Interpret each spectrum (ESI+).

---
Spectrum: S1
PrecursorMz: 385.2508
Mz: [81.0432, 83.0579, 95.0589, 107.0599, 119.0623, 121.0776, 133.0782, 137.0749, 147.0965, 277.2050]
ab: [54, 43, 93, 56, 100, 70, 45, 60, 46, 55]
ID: Fragments with one fitting formula: 107.0599 C6H7N2+. It comes off at 4.3 min.

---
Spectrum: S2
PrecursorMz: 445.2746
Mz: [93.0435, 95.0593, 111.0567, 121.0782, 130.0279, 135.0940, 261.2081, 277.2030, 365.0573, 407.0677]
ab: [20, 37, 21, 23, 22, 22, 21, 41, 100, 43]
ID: Unknown. It comes off at 4.3 min.

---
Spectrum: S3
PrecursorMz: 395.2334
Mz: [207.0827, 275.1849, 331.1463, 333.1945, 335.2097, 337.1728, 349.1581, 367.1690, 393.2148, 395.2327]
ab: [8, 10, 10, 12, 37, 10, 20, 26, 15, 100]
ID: Best ion formula, uncertain: C24H31N2O3+. It comes off at 4.3 min.

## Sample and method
Species: Polyozellus atrolazulins
MS platform: impact HD
Setting: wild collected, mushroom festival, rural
Extract: methanol
Material: mushroom fruiting body tissue
Dataset: Mount Pisgah Mushrooms 2019 Samples
